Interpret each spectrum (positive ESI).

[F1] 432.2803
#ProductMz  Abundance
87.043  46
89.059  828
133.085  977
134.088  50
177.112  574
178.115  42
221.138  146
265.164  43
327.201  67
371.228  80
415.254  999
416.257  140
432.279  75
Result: The ion is C18H42NO10+. Likely class: Organooxygen compounds. Eluted at 149 s.
Peak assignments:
- 87.043 = C4H7O2+
- 89.059 = C4H9O2+
- 133.085 = C6H13O3+
- 177.112 = C8H17O4+
- 221.138 = C10H21O5+
- 432.279 = C18H42NO10+ precursor

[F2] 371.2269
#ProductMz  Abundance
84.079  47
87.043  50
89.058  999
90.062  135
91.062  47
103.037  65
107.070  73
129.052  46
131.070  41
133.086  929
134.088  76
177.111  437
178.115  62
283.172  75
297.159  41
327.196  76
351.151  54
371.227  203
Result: Tentative composition C16H35O9+. Another ion of the same compound would help confirm this. Eluted at 140 s.
Peak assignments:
- 87.043 = C4H7O2+
- 107.070 = C4H11O3+
- 131.070 = C6H11O3+
- 133.086 = C6H13O3+
- 177.111 = C8H17O4+
- 371.227 = C16H35O9+ precursor

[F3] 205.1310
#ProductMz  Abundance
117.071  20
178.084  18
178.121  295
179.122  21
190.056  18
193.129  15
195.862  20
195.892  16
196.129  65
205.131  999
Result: The ion is C10H18N2NaO+. A better scan would help confirm this. Eluted at 166 s.

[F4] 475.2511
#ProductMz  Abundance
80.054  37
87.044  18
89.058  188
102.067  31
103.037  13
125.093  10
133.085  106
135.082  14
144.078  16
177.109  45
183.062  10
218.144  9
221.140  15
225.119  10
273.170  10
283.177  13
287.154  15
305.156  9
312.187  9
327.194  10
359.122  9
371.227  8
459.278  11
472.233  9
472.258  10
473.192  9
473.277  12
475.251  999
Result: Small ions: 133.085 C6H13O3+, 87.044 C4H7O2+. Possible markers: 133.085 (polyethylene glycol unit). Eluted at 176 s.

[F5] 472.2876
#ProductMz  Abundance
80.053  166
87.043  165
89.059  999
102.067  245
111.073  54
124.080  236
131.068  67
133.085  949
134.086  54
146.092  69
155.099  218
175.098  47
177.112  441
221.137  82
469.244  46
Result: Small ions: 146.092 C5H12N3O2+, 133.085 C6H13O3+, 89.059 C4H9O2+, 87.043 C4H7O2+. Possible markers: 133.085 (polyethylene glycol unit), 89.059 (polyethylene glycol unit). Eluted at 168 s.

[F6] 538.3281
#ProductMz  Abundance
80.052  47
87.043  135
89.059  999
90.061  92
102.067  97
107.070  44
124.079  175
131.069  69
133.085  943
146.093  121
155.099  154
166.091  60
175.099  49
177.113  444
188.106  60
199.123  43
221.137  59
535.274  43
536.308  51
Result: Small ions: 133.085 C6H13O3+, 131.069 C6H11O3+. Possible markers: 133.085 (polyethylene glycol unit). Eluted at 171 s.

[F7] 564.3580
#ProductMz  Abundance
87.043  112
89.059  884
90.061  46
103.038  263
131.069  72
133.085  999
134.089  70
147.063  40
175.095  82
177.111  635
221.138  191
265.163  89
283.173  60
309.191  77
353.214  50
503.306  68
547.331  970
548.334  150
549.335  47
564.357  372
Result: [M+NH4]+ of C24H50O13, probably dodecaethylene glycol, OCCOCCOCCOCCOCCOCCOCCOCCOCCOCCOCCOCCO. Likely class: Organooxygen compounds. Eluted at 156 s.
Peak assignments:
- 87.043 = C4H7O2+
- 89.059 = C4H9O2+
- 103.038 = C4H7O3+
- 131.069 = C6H11O3+
- 133.085 = C6H13O3+
- 175.095 = C8H15O4+
- 177.111 = C8H17O4+
- 265.163 = C12H25O6+
- 283.173 = C12H27O7+
- 564.357 = C24H54NO13+ precursor
Structure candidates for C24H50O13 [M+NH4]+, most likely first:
- dodecaethylene glycol, OCCOCCOCCOCCOCCOCCOCCOCCOCCOCCOCCOCCO: 78%
- none of these: 22%

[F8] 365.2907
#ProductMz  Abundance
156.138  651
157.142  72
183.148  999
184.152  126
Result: The ion at 183.148 would be the monomer if this is a proton-bound dimer. Formula candidates: C20H37N4O2+ (43% of fragment height). Small ions: 156.138 C9H18NO+. Eluted at 166 s.

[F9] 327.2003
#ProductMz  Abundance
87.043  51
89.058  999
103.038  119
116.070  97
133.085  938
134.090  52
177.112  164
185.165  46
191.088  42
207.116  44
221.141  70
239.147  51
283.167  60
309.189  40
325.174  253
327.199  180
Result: [M+H]+ of C14H30O8; best candidate, uncertain: heptaethylene glycol, OCCOCCOCCOCCOCCOCCOCCO. Likely class: Organooxygen compounds. Eluted at 137 s.
Peak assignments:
- 87.043 = C4H7O2+
- 89.058 = C4H9O2+
- 103.038 = C4H7O3+
- 133.085 = C6H13O3+
- 177.112 = C8H17O4+
- 239.147 = C10H23O6+ loss of C4H8O2
- 309.189 = C14H29O7+ loss of H2O
- 327.199 = C14H31O8+ precursor
Structure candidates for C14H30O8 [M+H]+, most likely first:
- heptaethylene glycol, OCCOCCOCCOCCOCCOCCOCCO: 70%
- none of these: 30%

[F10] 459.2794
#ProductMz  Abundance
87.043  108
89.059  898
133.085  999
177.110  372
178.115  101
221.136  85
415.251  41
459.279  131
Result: Likely decaethylene glycol, OCCOCCOCCOCCOCCOCCOCCOCCOCCOCCO or a close isomer (C20H42O11, [M+H]+). Likely class: Organooxygen compounds. Eluted at 137 s.
Peak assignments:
- 87.043 = C4H7O2+
- 89.059 = C4H9O2+
- 133.085 = C6H13O3+
- 221.136 = C10H21O5+
- 415.251 = C18H39O10+ loss of C2H4O
- 459.279 = C20H43O11+ precursor
Structure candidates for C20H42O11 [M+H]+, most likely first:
- decaethylene glycol, OCCOCCOCCOCCOCCOCCOCCOCCOCCOCCO: 44%
- none of these: 56%

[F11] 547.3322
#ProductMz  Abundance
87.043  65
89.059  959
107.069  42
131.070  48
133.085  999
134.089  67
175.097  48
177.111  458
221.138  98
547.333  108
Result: [M+H]+ of C24H50O13, probably dodecaethylene glycol, OCCOCCOCCOCCOCCOCCOCCOCCOCCOCCOCCOCCO. Likely class: Organooxygen compounds. Eluted at 154 s.
Peak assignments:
- 87.043 = C4H7O2+
- 89.059 = C4H9O2+
- 131.070 = C6H11O3+
- 133.085 = C6H13O3+
- 177.111 = C8H17O4+
- 547.333 = C24H51O13+ precursor
Structure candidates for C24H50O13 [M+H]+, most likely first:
- dodecaethylene glycol, OCCOCCOCCOCCOCCOCCOCCOCCOCCOCCOCCOCCO: 71%
- none of these: 29%

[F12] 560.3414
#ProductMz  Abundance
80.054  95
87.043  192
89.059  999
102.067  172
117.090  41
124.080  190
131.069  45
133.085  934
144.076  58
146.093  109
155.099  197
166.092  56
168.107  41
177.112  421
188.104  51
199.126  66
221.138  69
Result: Tentative composition C28H50NO10+. The call may need more than this one scan. Eluted at 170 s.
Peak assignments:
- 87.043 = C4H7O2+
- 89.059 = C4H9O2+
- 117.090 = C6H13O2+
- 131.069 = C6H11O3+
- 133.085 = C6H13O3+
- 177.112 = C8H17O4+
- 221.138 = C10H21O5+

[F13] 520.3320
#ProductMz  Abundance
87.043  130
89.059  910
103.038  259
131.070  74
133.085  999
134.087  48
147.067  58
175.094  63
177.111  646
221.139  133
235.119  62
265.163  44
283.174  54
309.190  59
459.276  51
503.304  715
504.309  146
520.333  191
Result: Likely undecaethylene glycol, OCCOCCOCCOCCOCCOCCOCCOCCOCCOCCOCCO or a close isomer (C22H46O12, [M+NH4]+). Likely class: Organooxygen compounds. Eluted at 156 s.
Peak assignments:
- 87.043 = C4H7O2+
- 89.059 = C4H9O2+
- 103.038 = C4H7O3+
- 131.070 = C6H11O3+
- 133.085 = C6H13O3+
- 175.094 = C8H15O4+
- 177.111 = C8H17O4+
- 221.139 = C13H19NO2+•
- 265.163 = C12H25O6+
- 459.276 = C20H43O11+ loss of C2H7NO
- 503.304 = C22H47O12+ loss of NH3
- 520.333 = C22H50NO12+ precursor
Structure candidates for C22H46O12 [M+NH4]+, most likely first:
- undecaethylene glycol, OCCOCCOCCOCCOCCOCCOCCOCCOCCOCCOCCO: 42%
- none of these: 58%

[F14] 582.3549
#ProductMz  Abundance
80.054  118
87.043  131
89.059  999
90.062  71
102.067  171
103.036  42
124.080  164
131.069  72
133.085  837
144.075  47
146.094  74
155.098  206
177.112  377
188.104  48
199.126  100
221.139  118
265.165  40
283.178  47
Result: Small ions: 133.085 C6H13O3+, 89.059 C4H9O2+. Possible markers: 133.085 (polyethylene glycol unit), 89.059 (polyethylene glycol unit). Eluted at 171 s.

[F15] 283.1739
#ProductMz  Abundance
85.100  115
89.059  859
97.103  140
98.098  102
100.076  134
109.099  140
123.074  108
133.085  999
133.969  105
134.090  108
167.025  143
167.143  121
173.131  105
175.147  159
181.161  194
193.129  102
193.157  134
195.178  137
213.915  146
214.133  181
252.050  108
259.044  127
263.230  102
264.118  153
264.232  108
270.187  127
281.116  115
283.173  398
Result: Tentative composition C12H27O7+. A better scan would help confirm this. Eluted at 114 s.

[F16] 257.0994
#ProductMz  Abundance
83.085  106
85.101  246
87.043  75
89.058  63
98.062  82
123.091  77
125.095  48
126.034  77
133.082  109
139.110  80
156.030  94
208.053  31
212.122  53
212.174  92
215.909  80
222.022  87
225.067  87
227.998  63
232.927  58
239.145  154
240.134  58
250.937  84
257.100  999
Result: Small ions: 125.095 C8H13O+, 123.091 C7H11N2+, 83.085 C6H11+. Eluted at 120 s.

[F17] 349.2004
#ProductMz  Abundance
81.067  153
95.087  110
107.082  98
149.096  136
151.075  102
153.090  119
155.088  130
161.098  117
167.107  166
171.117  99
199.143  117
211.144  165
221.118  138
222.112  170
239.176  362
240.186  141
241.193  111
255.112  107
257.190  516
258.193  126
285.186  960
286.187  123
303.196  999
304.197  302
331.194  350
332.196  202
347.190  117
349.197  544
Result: The ion is C20H29O5+. Eluted at 177 s.

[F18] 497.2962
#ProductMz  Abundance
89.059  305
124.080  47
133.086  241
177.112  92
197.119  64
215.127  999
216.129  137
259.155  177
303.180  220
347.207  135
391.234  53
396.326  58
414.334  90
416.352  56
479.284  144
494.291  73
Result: Formula candidates: C24H41N4O7+ (61% of fragment height). Precursor loses H2O to 479.284. Small ions: 89.059 C4H9O2+. Possible markers: 89.059 (polyethylene glycol unit). Eluted at 177 s.

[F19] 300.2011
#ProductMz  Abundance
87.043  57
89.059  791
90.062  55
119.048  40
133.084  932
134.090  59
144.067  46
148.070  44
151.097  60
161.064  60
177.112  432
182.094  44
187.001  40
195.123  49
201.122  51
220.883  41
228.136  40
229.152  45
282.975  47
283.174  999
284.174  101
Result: Tentative composition C12H30NO7+. A better scan would help confirm this. Eluted at 136 s.
Peak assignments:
- 87.043 = C4H7O2+
- 89.059 = C4H9O2+
- 119.048 = C8H7O+
- 133.084 = C6H13O3+
- 283.174 = C12H27O7+ loss of NH3
Structure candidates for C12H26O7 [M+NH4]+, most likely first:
- Hexaethylene glycol, OCCOCCOCCOCCOCCOCCO: 30%
- none of these: 70%

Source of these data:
Organism or sample type: Homo sapiens
MS platform: maXis
Study design: Fecal samples from American Gut Project participants, a subset chosen for high or low plant consumption.
Preparation in this study: Fecal samples extracted with ethanol; C18 reversed-phase UPLC on a Bruker maXis Impact, positive-mode LC-MS/MS.
Method: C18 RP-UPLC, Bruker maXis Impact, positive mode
Extract: ethanol
Material: feces
Study: AGP high/low plant consumption subset
Tags: fecal, human
Accession: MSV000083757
